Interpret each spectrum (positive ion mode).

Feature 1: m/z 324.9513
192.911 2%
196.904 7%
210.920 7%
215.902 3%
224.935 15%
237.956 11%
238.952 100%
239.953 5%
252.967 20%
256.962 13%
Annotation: Best ion formula, uncertain: C6H11N2NaO4PS3+. Elutes at 15.2 min.

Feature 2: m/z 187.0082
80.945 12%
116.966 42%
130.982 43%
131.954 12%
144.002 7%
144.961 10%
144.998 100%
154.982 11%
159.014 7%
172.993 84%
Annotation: Mass differences fit CH4O to 154.982, C2H2O to 144.998, C3H6 to 144.961. Elutes at 15.2 min.

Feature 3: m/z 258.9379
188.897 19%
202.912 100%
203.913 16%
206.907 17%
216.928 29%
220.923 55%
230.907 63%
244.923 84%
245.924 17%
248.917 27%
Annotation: Reads as inorganic or metal-containing ion. Elutes at 15.3 min.

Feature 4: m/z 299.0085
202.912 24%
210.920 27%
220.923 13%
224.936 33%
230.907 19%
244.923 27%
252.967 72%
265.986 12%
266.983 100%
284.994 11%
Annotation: Mass differences fit CH4O to 266.983, C2H6O to 252.967. Elutes at 15.3 min.

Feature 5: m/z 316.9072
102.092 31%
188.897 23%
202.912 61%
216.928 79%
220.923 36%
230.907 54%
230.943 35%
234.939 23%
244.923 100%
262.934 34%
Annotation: Reads as inorganic or metal-containing ion. Elutes at 15.3 min.

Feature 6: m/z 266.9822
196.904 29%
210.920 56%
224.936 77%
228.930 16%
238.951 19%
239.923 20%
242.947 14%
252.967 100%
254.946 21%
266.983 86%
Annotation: Reads as inorganic or metal-containing ion. Elutes at 15.3 min.

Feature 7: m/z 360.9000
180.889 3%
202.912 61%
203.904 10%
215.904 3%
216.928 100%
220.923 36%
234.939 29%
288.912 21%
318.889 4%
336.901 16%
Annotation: Reads as inorganic or metal-containing ion. Elutes at 15.3 min.

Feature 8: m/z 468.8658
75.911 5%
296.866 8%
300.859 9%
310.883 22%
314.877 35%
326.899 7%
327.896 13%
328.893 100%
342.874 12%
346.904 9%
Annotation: Reads as inorganic or metal-containing ion. Elutes at 15.3 min.

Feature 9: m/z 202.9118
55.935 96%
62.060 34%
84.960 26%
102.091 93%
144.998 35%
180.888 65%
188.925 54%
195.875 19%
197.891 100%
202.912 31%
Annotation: Reads as inorganic or metal-containing ion. Elutes at 15.4 min.

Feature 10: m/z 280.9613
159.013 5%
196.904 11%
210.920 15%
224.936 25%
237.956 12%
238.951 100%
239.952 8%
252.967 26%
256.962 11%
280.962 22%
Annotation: Reads as inorganic or metal-containing ion. Elutes at 15.5 min.

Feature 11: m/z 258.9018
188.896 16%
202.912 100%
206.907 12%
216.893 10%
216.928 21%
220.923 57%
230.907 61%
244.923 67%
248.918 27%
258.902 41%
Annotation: Reads as inorganic or metal-containing ion. Elutes at 15.5 min.

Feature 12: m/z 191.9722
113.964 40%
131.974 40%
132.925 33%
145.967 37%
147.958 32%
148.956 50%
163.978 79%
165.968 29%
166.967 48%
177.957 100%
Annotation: Mass differences fit CO to 163.978, CH2O2 to 145.967. Elutes at 15.5 min.

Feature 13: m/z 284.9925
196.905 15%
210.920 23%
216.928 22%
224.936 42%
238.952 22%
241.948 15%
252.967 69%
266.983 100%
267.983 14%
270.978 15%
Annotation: Candidate ion formulas, none certain: C7H11O8P2+ (score 0.75, explains 57%). If right, neutral C7H10O8P2, [M+H]+. Assuming C7H11O8P2+: peaks explained: 270.978 C6H9O8P2+, 266.983 C7H9O7P2+, 252.967 C6H7O7P2+, 238.952 C5H5O7P2+, 224.936 C4H3O7P2+, 210.920 C3HO7P2+. Mass differences fit H2O to 266.983, CH4O to 252.967, C2H6O to 238.952. Elutes at 15.5 min.

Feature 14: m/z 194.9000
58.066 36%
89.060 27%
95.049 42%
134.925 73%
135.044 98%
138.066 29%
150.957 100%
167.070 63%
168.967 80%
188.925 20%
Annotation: Not annotated. Elutes at 15.5 min.

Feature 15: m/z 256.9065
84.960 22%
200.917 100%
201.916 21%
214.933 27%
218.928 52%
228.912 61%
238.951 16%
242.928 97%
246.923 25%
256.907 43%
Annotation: Mass differences fit CO to 228.912. Elutes at 15.5 min.

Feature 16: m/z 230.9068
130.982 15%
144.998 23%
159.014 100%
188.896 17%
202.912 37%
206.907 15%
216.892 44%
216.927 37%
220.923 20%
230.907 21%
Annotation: Mass differences fit CO to 202.912, C2H2O to 188.896. Elutes at 15.6 min.

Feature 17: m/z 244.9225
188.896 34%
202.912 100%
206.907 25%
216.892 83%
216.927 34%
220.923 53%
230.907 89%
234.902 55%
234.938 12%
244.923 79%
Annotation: Mass differences fit CO to 216.927, C2H4 to 216.892, C2H2O to 202.912. Elutes at 15.6 min.

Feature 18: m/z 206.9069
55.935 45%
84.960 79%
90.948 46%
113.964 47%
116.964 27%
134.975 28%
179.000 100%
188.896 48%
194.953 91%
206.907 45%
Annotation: Mass differences fit H2O to 188.896. Elutes at 15.7 min.

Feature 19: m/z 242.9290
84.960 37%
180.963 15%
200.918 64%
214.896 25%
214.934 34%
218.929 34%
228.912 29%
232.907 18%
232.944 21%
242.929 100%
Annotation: Mass differences fit CO to 214.934, C2H2O to 200.918. Elutes at 15.8 min.

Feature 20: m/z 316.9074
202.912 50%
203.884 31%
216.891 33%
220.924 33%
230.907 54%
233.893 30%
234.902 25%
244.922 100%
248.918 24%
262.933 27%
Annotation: Reads as inorganic or metal-containing ion. Elutes at 15.8 min.

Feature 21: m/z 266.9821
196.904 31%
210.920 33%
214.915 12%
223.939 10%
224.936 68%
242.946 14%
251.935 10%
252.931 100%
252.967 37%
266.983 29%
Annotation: Reads as inorganic or metal-containing ion. Elutes at 15.8 min.

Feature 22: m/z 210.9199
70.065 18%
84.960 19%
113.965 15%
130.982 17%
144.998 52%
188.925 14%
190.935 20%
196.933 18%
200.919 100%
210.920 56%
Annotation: Not annotated. Elutes at 15.8 min.

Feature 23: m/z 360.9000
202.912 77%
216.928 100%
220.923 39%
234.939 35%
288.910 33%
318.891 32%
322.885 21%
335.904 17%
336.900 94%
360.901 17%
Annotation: Reads as inorganic or metal-containing ion. Elutes at 15.8 min.

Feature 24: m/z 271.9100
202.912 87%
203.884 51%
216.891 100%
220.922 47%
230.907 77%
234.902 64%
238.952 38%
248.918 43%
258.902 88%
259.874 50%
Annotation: Reads as inorganic or metal-containing ion. Elutes at 15.9 min.

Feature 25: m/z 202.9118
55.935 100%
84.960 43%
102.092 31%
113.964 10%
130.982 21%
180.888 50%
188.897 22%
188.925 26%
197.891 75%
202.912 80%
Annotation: Reads as inorganic or metal-containing ion. Elutes at 15.9 min.

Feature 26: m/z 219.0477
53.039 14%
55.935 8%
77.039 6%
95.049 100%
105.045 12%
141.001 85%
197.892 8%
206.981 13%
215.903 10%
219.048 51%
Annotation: Tentatively Diphenylsulfone, O=S(=O)(c1ccccc1)c1ccccc1 (C12H10O2S, [M+H]+). The call may need more than this one scan. Elutes at 15.9 min.
Structure candidates for C12H10O2S [M+H]+, most likely first: Diphenylsulfone, O=S(=O)(c1ccccc1)c1ccccc1 (0.54); none of these (0.46)
Fragment ions: 53.039 = C4H5+; 77.039 = C6H5+; 95.049 = C6H7O+; 141.001 = C6H5O2S+ loss of C6H6; 219.048 = precursor

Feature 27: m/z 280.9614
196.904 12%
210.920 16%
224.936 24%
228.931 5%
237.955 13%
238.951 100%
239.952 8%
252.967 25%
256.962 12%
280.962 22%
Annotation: Reads as inorganic or metal-containing ion. Elutes at 16.0 min.

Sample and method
MS platform: Q Exactive
Study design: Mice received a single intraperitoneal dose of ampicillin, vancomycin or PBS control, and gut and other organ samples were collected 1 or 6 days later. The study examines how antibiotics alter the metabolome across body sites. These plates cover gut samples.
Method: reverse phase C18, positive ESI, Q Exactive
Run type: blank
Project: ABX 3D Mouse Plates 1-16
Tags: 3DMouse
Repository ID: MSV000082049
